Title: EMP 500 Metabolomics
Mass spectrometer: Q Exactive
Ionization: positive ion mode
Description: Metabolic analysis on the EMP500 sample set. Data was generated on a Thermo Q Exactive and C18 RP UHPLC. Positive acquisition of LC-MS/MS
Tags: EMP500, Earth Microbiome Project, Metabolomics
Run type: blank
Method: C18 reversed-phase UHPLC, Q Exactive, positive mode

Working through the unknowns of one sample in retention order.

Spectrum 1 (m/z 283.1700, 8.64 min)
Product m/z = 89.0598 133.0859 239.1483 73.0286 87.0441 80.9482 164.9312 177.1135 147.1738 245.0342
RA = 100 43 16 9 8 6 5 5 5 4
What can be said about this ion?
Small ions: 89.0598 C4H9O2+, 87.0441 C4H7O2+, 73.0286 C3H5O2+. Formula: undetermined. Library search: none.

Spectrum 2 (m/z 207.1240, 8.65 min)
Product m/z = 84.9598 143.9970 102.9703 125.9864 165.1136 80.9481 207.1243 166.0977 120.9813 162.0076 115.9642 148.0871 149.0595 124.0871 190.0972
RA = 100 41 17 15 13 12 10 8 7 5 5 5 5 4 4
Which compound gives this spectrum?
Composition C10H15N4O+; not identified further. This ion alone may not settle the call. Much of the strong signal is not assigned to this ion.

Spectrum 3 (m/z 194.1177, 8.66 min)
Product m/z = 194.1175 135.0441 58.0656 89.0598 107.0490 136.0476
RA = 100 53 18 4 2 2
ion = [C11H16NO2+ (precursor)] [C8H7O2+] [C3H8N+] - [C7H7O+] -
What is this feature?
[M]+ of C11H16NO2; best candidate, uncertain: (4-carboxyphenyl)methyl-trimethylazanium, C[N+](C)(C)Cc1ccc(C(=O)O)cc1. Estimated probability 0.58.
Possible structures for C11H16NO2 [M]+ (probability): (4-carboxyphenyl)methyl-trimethylazanium, C[N+](C)(C)Cc1ccc(C(=O)O)cc1: 0.58 | (3-carboxyphenyl)methyl-trimethylazanium, C[N+](C)(C)Cc1cccc(C(=O)O)c1: 0.06 | none of these: 0.36

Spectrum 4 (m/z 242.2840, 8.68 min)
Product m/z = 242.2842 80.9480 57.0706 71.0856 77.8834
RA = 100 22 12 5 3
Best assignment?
Composition C16H36N+; not identified further.

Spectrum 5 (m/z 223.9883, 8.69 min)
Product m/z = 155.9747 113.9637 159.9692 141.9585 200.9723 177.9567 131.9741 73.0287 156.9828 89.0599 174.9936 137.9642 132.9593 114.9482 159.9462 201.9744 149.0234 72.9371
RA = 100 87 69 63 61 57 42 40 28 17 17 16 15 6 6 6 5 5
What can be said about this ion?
Likely inorganic or metal-containing ion. Estimated probability 0.80.

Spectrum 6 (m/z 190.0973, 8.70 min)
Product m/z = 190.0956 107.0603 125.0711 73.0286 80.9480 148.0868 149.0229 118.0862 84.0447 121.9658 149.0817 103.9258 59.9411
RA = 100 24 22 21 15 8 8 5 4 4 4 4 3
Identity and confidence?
Mass differences fit C2H2O to 148.0868. Small ions: 107.0603 C6H7N2+, 84.0447 C4H6NO+. Formula: undetermined. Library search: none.

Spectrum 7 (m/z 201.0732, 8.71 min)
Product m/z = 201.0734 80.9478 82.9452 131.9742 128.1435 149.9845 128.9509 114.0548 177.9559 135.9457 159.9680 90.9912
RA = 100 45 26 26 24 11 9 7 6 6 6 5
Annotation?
Likely inorganic or metal-containing ion. Estimated probability 0.80.

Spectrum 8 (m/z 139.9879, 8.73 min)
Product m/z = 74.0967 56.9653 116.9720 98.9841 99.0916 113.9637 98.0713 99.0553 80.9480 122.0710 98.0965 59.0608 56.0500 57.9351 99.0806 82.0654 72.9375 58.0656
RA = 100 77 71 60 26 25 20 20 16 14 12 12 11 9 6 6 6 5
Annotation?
Likely inorganic or metal-containing ion. Estimated probability 0.80.

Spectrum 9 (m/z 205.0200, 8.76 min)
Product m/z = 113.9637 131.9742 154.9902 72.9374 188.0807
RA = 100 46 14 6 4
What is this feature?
Likely inorganic or metal-containing ion. Estimated probability 0.80.

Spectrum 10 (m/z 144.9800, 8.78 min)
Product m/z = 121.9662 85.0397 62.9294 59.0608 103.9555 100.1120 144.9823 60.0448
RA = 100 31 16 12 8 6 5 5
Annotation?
Formula: undetermined. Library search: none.

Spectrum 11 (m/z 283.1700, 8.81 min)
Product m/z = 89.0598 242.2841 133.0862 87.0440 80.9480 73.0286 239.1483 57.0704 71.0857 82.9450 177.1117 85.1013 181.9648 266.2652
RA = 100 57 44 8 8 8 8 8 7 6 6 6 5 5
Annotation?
Small ions: 133.0862 C6H13O3+, 89.0598 C4H9O2+, 87.0440 C4H7O2+, 85.1013 C6H13+, 73.0286 C3H5O2+, 71.0857 C5H11+, 57.0704 C4H9+. Formula: undetermined. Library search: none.

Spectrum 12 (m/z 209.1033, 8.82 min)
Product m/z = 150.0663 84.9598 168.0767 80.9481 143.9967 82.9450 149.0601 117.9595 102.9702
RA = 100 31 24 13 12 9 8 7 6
ion = [C7H8N3O+] - [C7H10N3O2+] - - - - - -
Identity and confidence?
Best ion formula, uncertain: C9H13N4O2+. This ion alone may not settle the call. Estimated probability 0.68.

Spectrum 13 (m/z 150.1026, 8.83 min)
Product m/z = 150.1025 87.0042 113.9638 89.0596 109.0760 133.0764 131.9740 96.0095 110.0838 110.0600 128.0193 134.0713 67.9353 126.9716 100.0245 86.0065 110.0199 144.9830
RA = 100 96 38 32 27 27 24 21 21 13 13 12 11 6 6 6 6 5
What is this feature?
Best ion formula, uncertain: C8H12N3+. The call may need more than this one scan.

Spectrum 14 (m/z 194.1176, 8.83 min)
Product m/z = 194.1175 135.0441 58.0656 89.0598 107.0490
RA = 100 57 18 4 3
ion = [C11H16NO2+ (precursor)] [C8H7O2+] [C3H8N+] - [C7H7O+]
Which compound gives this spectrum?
[M]+ of C11H16NO2; best candidate, uncertain: (4-carboxyphenyl)methyl-trimethylazanium, C[N+](C)(C)Cc1ccc(C(=O)O)cc1. Estimated probability 0.58.
Possible structures for C11H16NO2 [M]+ (probability): (4-carboxyphenyl)methyl-trimethylazanium, C[N+](C)(C)Cc1ccc(C(=O)O)cc1: 0.58 | (3-carboxyphenyl)methyl-trimethylazanium, C[N+](C)(C)Cc1cccc(C(=O)O)c1: 0.06 | none of these: 0.36

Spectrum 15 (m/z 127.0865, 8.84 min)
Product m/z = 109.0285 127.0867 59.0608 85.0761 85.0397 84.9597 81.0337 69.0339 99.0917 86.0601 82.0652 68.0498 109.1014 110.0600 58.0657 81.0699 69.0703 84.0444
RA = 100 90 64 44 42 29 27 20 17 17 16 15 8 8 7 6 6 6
ion = - [C6H11N2O+ (precursor)] [C2H7N2+] [C4H9N2+] [C3H5N2O+] - [C5H5O+] [C4H5O+] [C5H11N2+] [C4H8NO+] [C5H8N+] [C4H6N+] - [C6H8NO+] [C3H8N+] - [C5H9+] [C4H6NO+]
Annotation?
Likely formula C6H10N2O ([M+H]+, ion C6H11N2O+). Estimated probability 0.80.
Possible structures for C6H10N2O [M+H]+ (probability): 2,4-dimethyl-4,5-dihydro-1H-pyrimidin-6-one, CC1=NC(C)CC(=O)N1: 0.24 | 2,5-dimethyl-4,5-dihydro-1H-pyrimidin-6-one, CC1=NCC(C)C(=O)N1: 0.12 | 2-methyl-1,4,5,6-tetrahydro-1,3-diazepin-7-one, CC1=NCCCC(=O)N1: 0.04 | none of these: 0.60
